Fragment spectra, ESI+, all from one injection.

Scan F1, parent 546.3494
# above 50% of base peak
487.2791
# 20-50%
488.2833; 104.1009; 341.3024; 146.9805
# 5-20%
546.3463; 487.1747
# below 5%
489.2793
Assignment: Mass differences fit C3H9N to 487.2791. Assigned ions: 487.2791 C23H45NaO7P+, 341.3024 C21H41O3+, 146.9805 C2H5NaO4P+. A weak lead: LPC 18:0, C26H54NO7P, [M+Na]+. Estimated probability 0.68. Eluted at 6.4 min.

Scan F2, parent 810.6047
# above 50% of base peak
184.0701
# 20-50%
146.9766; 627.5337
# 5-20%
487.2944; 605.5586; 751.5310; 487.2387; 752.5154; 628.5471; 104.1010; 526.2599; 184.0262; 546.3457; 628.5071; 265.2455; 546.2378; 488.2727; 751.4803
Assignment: Mass differences fit C3H9N to 751.5310. Ion formula probably C46H85NO8P+. Eluted at 6.4 min.

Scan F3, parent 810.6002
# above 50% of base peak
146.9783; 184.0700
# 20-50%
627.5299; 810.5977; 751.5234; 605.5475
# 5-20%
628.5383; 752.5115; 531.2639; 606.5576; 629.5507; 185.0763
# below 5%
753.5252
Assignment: Mass differences fit C3H9N to 751.5234. Ion formula probably C46H85NO8P+. A better scan would help confirm this. Eluted at 7.2 min.

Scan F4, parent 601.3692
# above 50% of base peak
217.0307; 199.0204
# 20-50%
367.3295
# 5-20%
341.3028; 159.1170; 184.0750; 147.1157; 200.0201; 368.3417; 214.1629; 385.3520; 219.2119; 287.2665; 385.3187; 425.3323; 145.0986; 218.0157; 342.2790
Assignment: Ion C33H54NaO8+, likely [M+Na]+ of C33H54O8; structure open. Likely class: Steroids and steroid derivatives. Estimated probability 0.88. Eluted at 6.6 min.

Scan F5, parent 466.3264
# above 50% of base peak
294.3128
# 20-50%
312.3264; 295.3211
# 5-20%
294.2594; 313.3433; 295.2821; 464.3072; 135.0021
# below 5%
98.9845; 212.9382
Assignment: A weak lead: LPE O-18:1, C23H48NO6P, [M+H]+. A better scan would help confirm this. Estimated probability 0.57. Eluted at 6.6 min.

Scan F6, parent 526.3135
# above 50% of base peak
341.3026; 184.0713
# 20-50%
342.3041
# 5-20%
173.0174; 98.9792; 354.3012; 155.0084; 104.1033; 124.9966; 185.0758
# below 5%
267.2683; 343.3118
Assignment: Fragments: 354.3012 C21H40NO3+, 341.3026 C21H41O3+, 184.0713 C5H15NO4P+. A weak lead: LPS 18:0, C24H48NO9P, [M+H]+. Estimated probability 0.57. Eluted at 6.5 min.

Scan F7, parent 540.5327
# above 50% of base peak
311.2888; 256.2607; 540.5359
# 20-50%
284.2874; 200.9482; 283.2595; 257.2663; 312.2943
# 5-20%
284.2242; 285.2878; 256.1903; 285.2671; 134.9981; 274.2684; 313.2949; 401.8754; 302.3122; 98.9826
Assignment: Ion formula probably C34H70NO3+. A better scan would help confirm this. Some main peaks are unassigned, so the spectrum may be mixed. Eluted at 8.0 min.

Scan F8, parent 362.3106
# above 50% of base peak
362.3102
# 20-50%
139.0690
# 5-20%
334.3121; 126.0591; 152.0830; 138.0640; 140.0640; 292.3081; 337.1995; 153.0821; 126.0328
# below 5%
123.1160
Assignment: Ion formula probably C20H41N3NaO+. Another ion of the same compound would help confirm this. Eluted at 6.3 min.

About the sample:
Source given for the study: animalia
Acquired on: maXis
Preparation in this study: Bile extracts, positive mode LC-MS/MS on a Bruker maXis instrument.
Material: bile
Method: positive mode LC-MS/MS, maXis
Dataset: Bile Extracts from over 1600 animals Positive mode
